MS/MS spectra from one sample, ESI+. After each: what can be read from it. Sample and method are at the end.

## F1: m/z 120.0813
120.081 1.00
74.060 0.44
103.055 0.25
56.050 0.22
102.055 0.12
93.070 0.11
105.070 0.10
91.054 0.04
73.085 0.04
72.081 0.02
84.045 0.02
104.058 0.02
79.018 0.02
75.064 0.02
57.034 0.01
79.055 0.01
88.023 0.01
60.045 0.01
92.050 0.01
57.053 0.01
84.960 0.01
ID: The ion is C8H10N+. Observed at 46 s.

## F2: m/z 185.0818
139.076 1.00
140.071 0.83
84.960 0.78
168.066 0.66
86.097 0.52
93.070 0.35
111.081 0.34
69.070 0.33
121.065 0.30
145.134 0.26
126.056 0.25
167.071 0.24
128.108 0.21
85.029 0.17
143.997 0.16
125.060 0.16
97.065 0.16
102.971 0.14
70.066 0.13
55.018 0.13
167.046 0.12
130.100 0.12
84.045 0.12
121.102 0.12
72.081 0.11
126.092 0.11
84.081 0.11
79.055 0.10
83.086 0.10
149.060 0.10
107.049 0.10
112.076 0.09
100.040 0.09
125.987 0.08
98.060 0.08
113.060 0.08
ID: Neutral losses: H2O to 167.071, CH2O2 to 139.076, CH2O2 + H2O to 121.065, C2H2O3 to 111.081. By mass alone: 140.071 C7H10NO2+, 139.076 C8H11O2+, 126.056 C6H8NO2+, 125.060 C7H9O2+, 121.065 C8H9O+, 113.060 C6H9O2+, 112.076 C6H10NO+, 111.081 C7H11O+, 107.049 C7H7O+, 97.065 C6H9O+, 93.070 C7H9+, 85.029 C4H5O2+, 83.086 C6H11+, 79.055 C6H7+, 69.070 C5H9+, 55.018 C3H3O+. No formula scored well. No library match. Observed at 46 s.

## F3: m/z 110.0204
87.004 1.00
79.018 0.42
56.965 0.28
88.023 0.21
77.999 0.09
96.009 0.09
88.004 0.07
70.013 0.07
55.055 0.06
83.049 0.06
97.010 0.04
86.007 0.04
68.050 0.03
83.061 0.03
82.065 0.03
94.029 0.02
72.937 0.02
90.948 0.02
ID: No formula scored well. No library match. Observed at 50 s.

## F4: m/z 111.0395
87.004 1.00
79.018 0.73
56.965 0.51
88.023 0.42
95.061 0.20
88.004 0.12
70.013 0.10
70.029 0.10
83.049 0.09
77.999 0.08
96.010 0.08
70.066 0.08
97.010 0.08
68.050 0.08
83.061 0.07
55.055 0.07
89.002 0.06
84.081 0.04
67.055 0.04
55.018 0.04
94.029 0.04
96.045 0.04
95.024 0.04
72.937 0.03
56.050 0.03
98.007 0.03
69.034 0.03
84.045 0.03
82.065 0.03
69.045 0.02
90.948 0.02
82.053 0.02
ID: No formula scored well. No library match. Observed at 63 s.

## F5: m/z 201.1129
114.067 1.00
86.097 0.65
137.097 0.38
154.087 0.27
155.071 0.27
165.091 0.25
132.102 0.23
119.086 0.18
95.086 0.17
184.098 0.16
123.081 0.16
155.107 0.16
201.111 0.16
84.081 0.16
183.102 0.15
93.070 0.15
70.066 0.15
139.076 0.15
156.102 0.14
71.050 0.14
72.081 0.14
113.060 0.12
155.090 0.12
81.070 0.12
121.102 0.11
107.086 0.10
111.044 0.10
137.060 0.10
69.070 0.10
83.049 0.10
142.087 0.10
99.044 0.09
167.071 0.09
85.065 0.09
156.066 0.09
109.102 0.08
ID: Neutral losses: 2 H2O to 165.091, CH2O2 to 155.107, C2H6O to 155.071, CH2O2 + H2O to 137.097. By mass alone: 156.102 C8H14NO2+, 156.066 C7H10NO3+, 155.107 C9H15O2+, 155.071 C8H11O3+, 154.087 C8H12NO2+, 142.087 C7H12NO2+, 139.076 C8H11O2+, 137.097 C9H13O+, 132.102 C6H14NO2+, 123.081 C8H11O+, 113.060 C6H9O2+, 111.044 C6H7O2+, 109.102 C8H13+, 107.086 C8H11+, 99.044 C5H7O2+, 95.086 C7H11+, 93.070 C7H9+, 85.065 C5H9O+, 84.081 C5H10N+, 83.049 C5H7O+, 81.070 C6H9+, 72.081 C4H10N+, 71.050 C4H7O+, 70.066 C4H8N+, 69.070 C5H9+. No formula scored well. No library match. Observed at 65 s.

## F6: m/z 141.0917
79.018 1.00 "C5H3O+"
95.086 0.60 "C7H11+"
88.023 0.56
97.065 0.19 "C6H9O+"
100.025 0.16
70.013 0.16
81.070 0.12 "C6H9+"
113.096 0.10 "C7H13O+"
71.050 0.09 "C4H7O+"
56.965 0.08
67.055 0.08 "C5H7+"
118.035 0.06
96.089 0.04
120.024 0.04
141.092 0.04 "C8H13O2+ precursor"
123.081 0.04
95.061 0.04
57.034 0.04
72.081 0.03
70.066 0.03
95.049 0.03
82.014 0.03
96.045 0.03
55.018 0.03
72.937 0.03
69.070 0.02
97.029 0.02
79.055 0.02
113.964 0.02
101.025 0.02
98.060 0.02
55.055 0.02
ID: Ion C8H13O2+, likely [M+H]+ of C8H12O2; structure open. A better scan would help confirm this. (p = 0.73). Observed at 68 s.
Possible structures for C8H12O2 [M+H]+ (probability): 2,4-hexadienyl acetate, CC=CC=CCOC(C)=O 6%; none of these 94%

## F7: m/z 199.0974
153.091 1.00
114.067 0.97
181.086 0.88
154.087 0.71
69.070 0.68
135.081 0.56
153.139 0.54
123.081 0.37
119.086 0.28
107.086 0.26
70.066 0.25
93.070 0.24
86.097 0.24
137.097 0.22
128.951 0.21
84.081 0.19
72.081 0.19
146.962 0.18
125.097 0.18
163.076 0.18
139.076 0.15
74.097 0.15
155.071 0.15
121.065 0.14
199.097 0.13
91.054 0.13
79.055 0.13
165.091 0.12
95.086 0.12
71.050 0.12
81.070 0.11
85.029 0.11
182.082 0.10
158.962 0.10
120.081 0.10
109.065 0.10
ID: Neutral losses: H2O to 181.086, CH2O2 to 153.091, CH2O2 + H2O to 135.081, C2H2O3 to 125.097. By mass alone: 155.071 C8H11O3+, 154.087 C8H12NO2+, 137.097 C9H13O+, 135.081 C9H11O+, 125.097 C8H13O+, 123.081 C8H11O+, 121.065 C8H9O+, 120.081 C8H10N+, 119.086 C9H11+, 109.065 C7H9O+, 107.086 C8H11+, 95.086 C7H11+, 93.070 C7H9+, 91.054 C7H7+, 85.029 C4H5O2+, 81.070 C6H9+, 79.055 C6H7+, 71.050 C4H7O+, 70.066 C4H8N+, 69.070 C5H9+. No formula scored well. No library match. Observed at 74 s.

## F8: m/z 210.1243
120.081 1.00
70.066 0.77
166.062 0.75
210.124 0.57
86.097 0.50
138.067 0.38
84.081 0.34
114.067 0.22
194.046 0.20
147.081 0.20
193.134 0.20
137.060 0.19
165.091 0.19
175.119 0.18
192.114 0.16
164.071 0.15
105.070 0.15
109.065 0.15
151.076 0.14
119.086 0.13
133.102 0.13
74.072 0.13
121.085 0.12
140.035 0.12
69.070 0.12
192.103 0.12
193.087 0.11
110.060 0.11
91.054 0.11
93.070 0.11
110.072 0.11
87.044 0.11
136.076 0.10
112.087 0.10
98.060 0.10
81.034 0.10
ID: Neutral losses: H2O to 192.114. Formula candidates: C10H16N3O2+ (score 0.89, explains 87%). If C10H16N3O2+: fragments: 192.114 C10H14N3O+, 166.062 C7H8N3O2+, 164.071 C9H10NO2+, 151.076 C9H11O2+, 138.067 C6H8N3O+, 137.060 C8H9O2+, 136.076 C8H10NO+, 120.081 C8H10N+, 119.086 C9H11+, 114.067 C4H8N3O+, 112.087 C5H10N3+, 110.072 C5H8N3+, 110.060 C6H8NO+, 109.065 C7H9O+, 105.070 C8H9+, 98.060 C5H8NO+, 93.070 C7H9+, 91.054 C7H7+, 87.044 C4H7O2+, 86.097 C5H12N+, 84.081 C5H10N+, 81.034 C5H5O+, 70.066 C4H8N+, 69.070 C5H9+. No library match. Observed at 77 s.

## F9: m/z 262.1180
86.097 1.00 "C5H12N+"
150.059 0.16
245.092 0.12 "C13H13N2O3+"
144.081 0.11 "C10H10N+"
159.092 0.11 "C10H11N2+"
227.092 0.06
72.081 0.06 "C4H10N+"
170.060 0.05 "C11H8NO+"
84.081 0.05 "C5H10N+"
181.086 0.05 "C10H13O3+"
132.081 0.04 "C9H10N+"
87.100 0.04
104.053 0.03
133.032 0.03
120.081 0.03
169.134 0.03
163.076 0.03
203.082 0.03
199.097 0.03
129.103 0.02
70.066 0.02
130.087 0.02
130.066 0.02
216.160 0.02
69.070 0.02
135.081 0.02
ID: [M+H]+ of C13H15N3O3; probably Trp-gly, NC(Cc1c[nH]c2ccccc12)C(=O)NCC(=O)O or a near isomer. Class: Carboxylic acids and derivatives. (p = 0.73). Observed at 77 s.
Possible structures for C13H15N3O3 [M+H]+ (probability): Trp-gly, NC(Cc1c[nH]c2ccccc12)C(=O)NCC(=O)O 73%; none of these 27%

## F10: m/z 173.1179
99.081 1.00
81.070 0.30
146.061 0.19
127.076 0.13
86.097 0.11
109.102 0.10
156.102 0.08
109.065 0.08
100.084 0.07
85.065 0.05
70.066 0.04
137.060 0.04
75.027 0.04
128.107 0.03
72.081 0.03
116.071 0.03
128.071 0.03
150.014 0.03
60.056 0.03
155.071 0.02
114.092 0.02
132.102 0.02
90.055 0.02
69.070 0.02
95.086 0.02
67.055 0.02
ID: Neutral losses: C2H6O to 127.076, CH2O2 + H2O to 109.102. By mass alone: 127.076 C7H11O2+, 109.102 C8H13+, 99.081 C6H11O+, 81.070 C6H9+. No formula scored well. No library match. Observed at 87 s.

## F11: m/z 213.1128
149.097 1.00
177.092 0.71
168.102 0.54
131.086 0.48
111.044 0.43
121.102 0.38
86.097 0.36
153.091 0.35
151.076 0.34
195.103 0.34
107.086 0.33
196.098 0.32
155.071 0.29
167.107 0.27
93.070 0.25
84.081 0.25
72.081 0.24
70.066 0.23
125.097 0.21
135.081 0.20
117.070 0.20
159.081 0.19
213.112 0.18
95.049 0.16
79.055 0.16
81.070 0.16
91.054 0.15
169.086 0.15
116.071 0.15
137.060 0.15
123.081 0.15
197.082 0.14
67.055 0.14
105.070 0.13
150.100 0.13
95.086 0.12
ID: Neutral losses: H2O to 195.103, 2 H2O to 177.092, C2H4O2 to 153.091, CH2O2 + H2O to 149.097. By mass alone: 155.071 C8H11O3+, 149.097 C10H13O+, 137.060 C8H9O2+, 135.081 C9H11O+, 125.097 C8H13O+, 123.081 C8H11O+, 111.044 C6H7O2+, 107.086 C8H11+, 105.070 C8H9+, 95.086 C7H11+, 95.049 C6H7O+, 93.070 C7H9+, 91.054 C7H7+, 84.081 C5H10N+, 81.070 C6H9+, 79.055 C6H7+, 72.081 C4H10N+, 70.066 C4H8N+, 67.055 C5H7+. No formula scored well. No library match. Observed at 88 s.

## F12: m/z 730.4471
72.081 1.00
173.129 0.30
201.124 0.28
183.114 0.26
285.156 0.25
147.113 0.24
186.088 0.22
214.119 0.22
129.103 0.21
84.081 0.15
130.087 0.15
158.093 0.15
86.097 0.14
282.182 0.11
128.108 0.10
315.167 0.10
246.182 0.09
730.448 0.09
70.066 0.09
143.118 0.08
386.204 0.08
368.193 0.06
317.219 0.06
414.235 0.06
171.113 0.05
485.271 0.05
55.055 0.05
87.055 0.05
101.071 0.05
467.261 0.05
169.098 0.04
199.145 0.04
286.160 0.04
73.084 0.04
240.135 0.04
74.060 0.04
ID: By mass alone: 173.129 C8H17N2O2+, 158.093 C6H12N3O2+, 147.113 C6H15N2O2+, 143.118 C7H15N2O+, 130.087 C6H12NO2+, 129.103 C6H13N2O+, 128.108 C7H14NO+, 86.097 C5H12N+, 84.081 C5H10N+, 72.081 C4H10N+, 70.066 C4H8N+. No formula scored well. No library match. Observed at 90 s.

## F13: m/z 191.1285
137.097 1.00 "C9H13O+"
95.086 0.83 "C7H11+"
119.086 0.59 "C9H11+"
155.107 0.54 "C9H15O2+"
109.102 0.38 "C8H13+"
115.076 0.32 "C6H11O2+"
123.092 0.24
93.070 0.23 "C7H9+"
111.081 0.19 "C7H11O+"
146.061 0.16
71.050 0.15 "C4H7O+"
69.034 0.13 "C4H5O+"
67.055 0.12 "C5H7+"
138.100 0.12
91.054 0.11 "C7H7+"
128.020 0.11
96.089 0.07
69.070 0.07 "C5H9+"
120.089 0.06
156.110 0.05
99.044 0.05 "C5H7O2+"
71.086 0.05 "C5H11+"
131.086 0.05
97.065 0.05 "C6H9O+"
113.060 0.05 "C6H9O2+"
167.977 0.04
84.081 0.04
149.060 0.04
175.097 0.04
79.055 0.04
95.049 0.03
110.105 0.03
125.097 0.03
105.070 0.03
85.029 0.03
85.065 0.03
ID: Ion C9H19O4+, likely [M+H]+ of C9H18O4; structure open. (p = 0.89). Observed at 93 s.

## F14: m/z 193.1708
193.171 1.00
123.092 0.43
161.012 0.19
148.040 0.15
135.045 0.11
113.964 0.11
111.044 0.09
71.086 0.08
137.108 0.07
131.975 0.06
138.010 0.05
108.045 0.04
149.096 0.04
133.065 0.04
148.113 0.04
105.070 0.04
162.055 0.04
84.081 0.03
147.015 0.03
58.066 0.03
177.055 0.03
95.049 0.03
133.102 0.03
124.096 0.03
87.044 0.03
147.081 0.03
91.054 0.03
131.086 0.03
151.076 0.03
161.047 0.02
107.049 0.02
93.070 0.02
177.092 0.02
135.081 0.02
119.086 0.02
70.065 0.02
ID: Best ion formula, uncertain: C12H21N2+. The call may need more than this one scan. Observed at 99 s.

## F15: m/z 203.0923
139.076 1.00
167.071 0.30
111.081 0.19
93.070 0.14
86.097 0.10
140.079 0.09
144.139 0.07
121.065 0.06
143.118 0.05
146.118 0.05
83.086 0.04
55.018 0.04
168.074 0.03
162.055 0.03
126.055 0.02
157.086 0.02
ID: Neutral losses: 2 H2O to 167.071, CH2O2 + H2O to 139.076. By mass alone: 139.076 C8H11O2+, 111.081 C7H11O+, 93.070 C7H9+. No formula scored well. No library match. Observed at 101 s.

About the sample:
Organism: Mus musculus
MS platform: Q-Exactive
Sample metadata: material: feces
Data set: assorted dataset
Repository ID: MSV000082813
